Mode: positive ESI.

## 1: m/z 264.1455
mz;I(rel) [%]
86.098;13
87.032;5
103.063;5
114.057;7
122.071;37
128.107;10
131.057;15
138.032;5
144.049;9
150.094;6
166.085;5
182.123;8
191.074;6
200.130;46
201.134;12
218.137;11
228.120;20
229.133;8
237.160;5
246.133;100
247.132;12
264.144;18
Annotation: Losses from the precursor: CH2O2 + H2O to 200.130. Fragments with one fitting formula: 128.107 C7H14NO+, 122.071 C6H8N3+. No confident formula. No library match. Observed at 31 s.

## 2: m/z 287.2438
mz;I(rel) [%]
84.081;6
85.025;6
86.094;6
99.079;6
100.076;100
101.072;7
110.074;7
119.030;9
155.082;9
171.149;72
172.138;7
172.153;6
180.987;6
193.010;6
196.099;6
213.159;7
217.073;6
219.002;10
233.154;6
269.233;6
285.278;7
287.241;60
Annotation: Fragments with one fitting formula: 171.149 C9H19N2O+, 100.076 C5H10NO+, 84.081 C5H10N+. Tentative formulas, best first: C14H31N4O2+ (score 0.35, explains 40%). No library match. Observed at 43 s.

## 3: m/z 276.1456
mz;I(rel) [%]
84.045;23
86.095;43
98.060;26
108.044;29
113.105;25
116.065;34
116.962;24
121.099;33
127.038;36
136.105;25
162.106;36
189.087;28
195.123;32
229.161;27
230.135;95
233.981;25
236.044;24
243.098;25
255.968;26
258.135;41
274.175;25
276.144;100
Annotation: Losses from the precursor: H2O to 258.135. Fragments with one fitting formula: 98.060 C5H8NO+. No confident formula. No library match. Observed at 55 s.

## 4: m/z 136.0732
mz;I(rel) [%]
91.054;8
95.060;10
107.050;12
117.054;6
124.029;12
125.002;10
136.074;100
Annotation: Tentative composition C6H11NNaO+. This ion alone may not settle the call. Observed at 57 s.

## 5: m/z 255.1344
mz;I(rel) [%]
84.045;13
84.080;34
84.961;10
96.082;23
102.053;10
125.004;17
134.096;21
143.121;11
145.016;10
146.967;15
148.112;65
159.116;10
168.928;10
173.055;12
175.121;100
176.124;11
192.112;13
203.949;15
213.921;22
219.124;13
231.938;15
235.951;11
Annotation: Tentatively pyrraline, NC(CCCCn1c(C=O)ccc1CO)C(=O)O or a related isomer (C12H18N2O4, [M+H]+). A better scan would help confirm this. (p = 0.69). Observed at 64 s.
Peak formulas, by exact mass: 84.045 C4H6NO+; 84.080 C5H10N+; 134.096 C9H12N+; 148.112 C10H14N+; 173.055 C6H9N2O4+
Possible structures for C12H18N2O4 [M+H]+ (probability): pyrraline, NC(CCCCn1c(C=O)ccc1CO)C(=O)O (0.36); other (0.64)

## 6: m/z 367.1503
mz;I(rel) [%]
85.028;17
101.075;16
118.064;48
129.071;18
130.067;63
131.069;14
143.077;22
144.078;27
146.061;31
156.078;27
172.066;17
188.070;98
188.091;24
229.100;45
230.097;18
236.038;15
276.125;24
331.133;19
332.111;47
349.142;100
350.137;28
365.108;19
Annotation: Tentative composition C17H23N2O7+. This spectrum alone may not be enough to confirm it. Observed at 73 s.

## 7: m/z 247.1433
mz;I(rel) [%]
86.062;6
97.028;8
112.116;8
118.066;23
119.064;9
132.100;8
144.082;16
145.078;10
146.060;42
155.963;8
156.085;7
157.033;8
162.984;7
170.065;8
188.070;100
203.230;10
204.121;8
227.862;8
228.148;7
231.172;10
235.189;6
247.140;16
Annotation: Losses from the precursor: C3H9N to 188.070. Fragments with one fitting formula: 146.060 C9H8NO+. No confident formula. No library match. Observed at 94 s.

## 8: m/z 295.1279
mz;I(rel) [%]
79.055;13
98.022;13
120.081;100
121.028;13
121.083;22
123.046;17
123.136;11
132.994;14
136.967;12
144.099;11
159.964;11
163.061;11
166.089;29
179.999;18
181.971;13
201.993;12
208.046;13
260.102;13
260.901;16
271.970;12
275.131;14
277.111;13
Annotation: Tentative composition C14H19N2O5+. A better scan would help confirm this. Some main peaks are unassigned, so the spectrum may be mixed. Observed at 94 s.

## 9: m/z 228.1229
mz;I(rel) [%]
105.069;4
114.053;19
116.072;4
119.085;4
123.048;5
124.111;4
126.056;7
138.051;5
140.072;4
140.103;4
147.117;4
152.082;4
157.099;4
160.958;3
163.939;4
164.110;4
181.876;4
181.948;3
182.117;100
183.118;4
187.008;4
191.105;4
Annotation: Tentative composition C11H18NO4+. This ion alone may not settle the call. (p = 0.74). Observed at 162 s.
Peak formulas, by exact mass: 119.085 C9H11+; 182.117 C10H16NO2+

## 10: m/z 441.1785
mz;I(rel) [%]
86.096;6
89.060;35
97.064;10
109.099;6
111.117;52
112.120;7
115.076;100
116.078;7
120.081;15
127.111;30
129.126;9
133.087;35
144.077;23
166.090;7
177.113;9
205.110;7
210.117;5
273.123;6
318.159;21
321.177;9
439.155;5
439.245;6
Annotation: Fragments with one fitting formula: 144.077 C5H10N3O2+, 133.087 C6H13O3+, 127.111 C8H15O+, 120.081 C8H10N+, 115.076 C6H11O2+, 111.117 C8H15+, 97.064 C6H9O+, 89.060 C4H9O2+, 86.096 C5H12N+. Commonly read as 133.087 (polyethylene glycol unit), 89.060 (polyethylene glycol unit), though other structures fit. No confident formula. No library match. Observed at 166 s.

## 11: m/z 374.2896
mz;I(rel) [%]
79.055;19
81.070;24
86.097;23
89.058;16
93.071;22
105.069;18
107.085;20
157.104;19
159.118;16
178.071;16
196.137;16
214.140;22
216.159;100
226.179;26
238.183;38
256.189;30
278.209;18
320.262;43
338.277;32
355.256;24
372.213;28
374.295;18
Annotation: Fragments with one fitting formula: 107.085 C8H11+, 86.097 C5H12N+, 81.070 C6H9+. Commonly read as 86.097 (leucine or isoleucine immonium), though other structures fit. No confident formula. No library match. Observed at 177 s.

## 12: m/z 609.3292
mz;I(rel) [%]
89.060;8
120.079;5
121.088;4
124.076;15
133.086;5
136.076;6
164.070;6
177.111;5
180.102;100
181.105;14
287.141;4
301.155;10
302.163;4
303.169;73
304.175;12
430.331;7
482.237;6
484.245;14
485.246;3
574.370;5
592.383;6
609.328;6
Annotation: Ion C33H45N4O7+, likely [M+H]+ of C33H44N4O7; structure open. Class: Tetrapyrroles and derivatives. (p = 0.83). Observed at 182 s.
Peak formulas, by exact mass: 124.076 C7H10NO+; 136.076 C8H10NO+; 164.070 C9H10NO2+; 180.102 C10H14NO2+; 301.155 C17H21N2O3+; 304.175 C14H26NO6+; 484.245 C26H34N3O6+; 609.328 C33H45N4O7+ (precursor)
Possible structures for C33H44N4O7 [M+H]+ (probability): CCC1=C(C)C(Cc2[nH]c(Cc3[nH]c(CC4NC(=O)C(C)=C4CCO)c(C)c3CCC(=O)O)c(CCC(=O)O)c2C)NC1=O (0.30); CC=C1C(=O)NC(Cc2[nH]c(Cc3[nH]c(=CC4NC(=O)C(C)C4CC)c(=CO)c3CCC(=O)O)c(CCC(=O)O)c2C)C1C (0.04); CCC1C(=O)NC(Cc2[nH]c(Cc3[nH]c(C=C4NC(=O)C(C)C4CC)c(C)c3CCC(=O)O)c(CCC(=O)O)c2C)C1=CO (0.04); other (0.62)

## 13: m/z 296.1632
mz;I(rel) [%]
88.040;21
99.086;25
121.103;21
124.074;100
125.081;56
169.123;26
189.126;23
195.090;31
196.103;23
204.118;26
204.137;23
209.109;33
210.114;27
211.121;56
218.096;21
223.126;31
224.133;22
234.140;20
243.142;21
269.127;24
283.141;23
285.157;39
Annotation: Fragments with one fitting formula: 169.123 C10H17O2+. No confident formula. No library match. Observed at 182 s.

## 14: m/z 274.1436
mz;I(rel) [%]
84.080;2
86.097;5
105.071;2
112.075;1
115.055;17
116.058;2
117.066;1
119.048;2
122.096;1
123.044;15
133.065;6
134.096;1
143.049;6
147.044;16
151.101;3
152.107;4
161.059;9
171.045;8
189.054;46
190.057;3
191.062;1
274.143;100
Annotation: [M+H]+ of C16H19NO3; best candidate, uncertain: O=C(C=CC=Cc1ccc(O)c(O)c1)N1CCCCC1. (p = 0.64). Observed at 182 s.
Peak formulas, by exact mass: 86.097 C5H12N+; 105.071 C8H9+; 115.055 C9H7+; 123.044 C7H7O2+; 133.065 C9H9O+; 143.049 C10H7O+; 147.044 C9H7O2+; 152.107 C9H14NO+; 161.059 C10H9O2+; 171.045 C11H7O2+; 189.054 C11H9O3+; 274.143 C16H20NO3+ (precursor)
Possible structures for C16H19NO3 [M+H]+ (probability): O=C(C=CC=Cc1ccc(O)c(O)c1)N1CCCCC1 (0.64); O=C(C=CC=Cc1cccc(O)c1O)N1CCCCC1 (in silico) (0.03); other (0.33)

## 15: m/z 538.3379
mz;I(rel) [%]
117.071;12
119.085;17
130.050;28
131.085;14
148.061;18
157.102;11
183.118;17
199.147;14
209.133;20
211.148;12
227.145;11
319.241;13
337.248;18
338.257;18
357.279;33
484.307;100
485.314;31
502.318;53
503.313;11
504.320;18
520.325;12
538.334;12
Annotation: [M+H]+ of C29H47NO8; probably Glu-CA, CC(CCC(=O)NC(CCC(=O)O)C(=O)O)C1CCC2C3C(O)CC4CC(O)CCC4(C)C3CC(O)C12C or a near isomer. Class: Steroids and steroid derivatives. (p = 0.83). Observed at 189 s.
Peak formulas, by exact mass: 117.071 C9H9+; 119.085 C9H11+; 130.050 C5H8NO3+; 131.085 C10H11+; 148.061 C5H10NO4+; 183.118 C14H15+; 209.133 C16H17+; 211.148 C16H19+; 357.279 C24H37O2+; 484.307 C29H42NO5+; 485.314 C29H43NO5+•; 502.318 C29H44NO6+; 538.334 C29H48NO8+ (precursor)
Possible structures for C29H47NO8 [M+H]+ (probability): Glu-CA, CC(CCC(=O)NC(CCC(=O)O)C(=O)O)C1CCC2C3C(O)CC4CC(O)CCC4(C)C3CC(O)C12C (0.25); other (0.75)

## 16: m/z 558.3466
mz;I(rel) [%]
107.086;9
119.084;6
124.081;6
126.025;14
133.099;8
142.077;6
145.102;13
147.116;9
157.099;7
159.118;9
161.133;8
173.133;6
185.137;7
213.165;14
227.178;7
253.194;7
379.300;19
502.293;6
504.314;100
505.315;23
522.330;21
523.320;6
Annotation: Tentative composition C29H52NO7S+. This spectrum alone may not be enough to confirm it. (p = 0.72). Observed at 191 s.
Peak formulas, by exact mass: 107.086 C8H11+; 145.102 C11H13+; 159.118 C12H15+; 161.133 C12H17+; 173.133 C13H17+; 185.137 C11H21S+; 379.300 C27H39O+; 504.314 C29H46NO4S+
Possible structures for C29H51NO7S [M+H]+ (probability): CC(CCC(O)C(C)C(=O)NCCS(=O)(=O)O)C1CCC2C3C(O)CC4CC(O)CCC4(C)C3CCC12C (in silico) (0.09); CC(CCCC(C)C1CCC2C3C(O)CC4CC(O)CCC4(C)C3CC(O)C12C)C(=O)NCCS(=O)(=O)O (0.04); other (0.87)

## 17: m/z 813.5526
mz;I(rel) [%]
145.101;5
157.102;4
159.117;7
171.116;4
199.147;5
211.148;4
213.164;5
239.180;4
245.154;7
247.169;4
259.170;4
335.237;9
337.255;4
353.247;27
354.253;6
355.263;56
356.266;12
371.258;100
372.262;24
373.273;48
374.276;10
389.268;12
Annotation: Tentatively 3-alpha-7-beta-12-keto, CC(CCC(=O)O)C1CCC2C3C(O)CC4CC(O)CCC4(C)C3CC(=O)C12C or a related isomer (C24H38O5, [2M+H]+). This ion alone may not settle the call. (p = 0.57). Observed at 205 s.
Peak formulas, by exact mass: 145.101 C11H13+; 159.117 C12H15+; 199.147 C15H19+; 211.148 C16H19+; 213.164 C16H21+; 245.154 C16H21O2+; 247.169 C16H23O2+; 335.237 C24H31O+; 353.247 C24H33O2+; 355.263 C24H35O2+; 371.258 C24H35O3+; 373.273 C24H37O3+; 389.268 C24H37O4+

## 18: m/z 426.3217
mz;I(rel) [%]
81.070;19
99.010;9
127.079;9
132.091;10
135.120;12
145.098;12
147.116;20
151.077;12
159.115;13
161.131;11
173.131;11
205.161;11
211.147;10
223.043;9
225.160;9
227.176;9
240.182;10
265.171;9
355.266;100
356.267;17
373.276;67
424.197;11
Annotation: Ion formula C24H44NO5+; adduct and structure open. Observed at 211 s.

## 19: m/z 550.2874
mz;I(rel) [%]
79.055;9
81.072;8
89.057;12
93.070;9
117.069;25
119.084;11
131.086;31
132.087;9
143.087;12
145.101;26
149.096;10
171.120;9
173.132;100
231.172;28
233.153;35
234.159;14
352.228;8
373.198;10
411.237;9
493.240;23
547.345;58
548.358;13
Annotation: Fragments with one fitting formula: 149.096 C10H13O+, 145.101 C11H13+, 131.086 C10H11+, 93.070 C7H9+. No confident formula. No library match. Observed at 223 s.

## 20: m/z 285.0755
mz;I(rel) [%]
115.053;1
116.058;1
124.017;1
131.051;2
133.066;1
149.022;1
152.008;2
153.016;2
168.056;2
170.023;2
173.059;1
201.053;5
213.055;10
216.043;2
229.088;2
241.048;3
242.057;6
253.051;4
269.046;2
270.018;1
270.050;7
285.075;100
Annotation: [M+H]+ of C16H12O5; probably biochanin A, COc1ccc(-c2coc3cc(O)cc(O)c3c2=O)cc1 or a near isomer. Observed at 227 s.

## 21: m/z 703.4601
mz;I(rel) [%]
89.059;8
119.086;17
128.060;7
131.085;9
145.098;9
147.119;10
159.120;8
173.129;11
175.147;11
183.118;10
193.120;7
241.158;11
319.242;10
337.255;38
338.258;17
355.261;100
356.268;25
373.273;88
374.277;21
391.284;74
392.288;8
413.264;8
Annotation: Fragments with one fitting formula: 145.098 C6H13N2O2+. No confident formula. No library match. Observed at 228 s.

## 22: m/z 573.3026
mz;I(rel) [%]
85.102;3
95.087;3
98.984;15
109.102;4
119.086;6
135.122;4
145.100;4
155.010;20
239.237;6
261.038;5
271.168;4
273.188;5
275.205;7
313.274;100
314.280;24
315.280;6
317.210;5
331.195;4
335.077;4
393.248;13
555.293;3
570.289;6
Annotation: Probably LPI 16:0, C25H49O12P, as [M+H]+. (p = 0.85). Observed at 239 s.
Peak formulas, by exact mass: 98.984 H4O4P+; 119.086 C9H11+; 155.010 C3H8O5P+; 239.237 C16H31O+; 261.038 C6H14O9P+; 313.274 C19H37O3+; 393.248 C19H37O8+

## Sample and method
Sample origin: Homo sapiens
Acquired on: maXis
Study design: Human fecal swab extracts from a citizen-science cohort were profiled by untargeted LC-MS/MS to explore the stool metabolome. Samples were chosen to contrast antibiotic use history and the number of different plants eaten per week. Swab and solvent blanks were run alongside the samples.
Extract: 90% ethanol
Material: feces (swab extract)
Project: AMG 500 09202016
MassIVE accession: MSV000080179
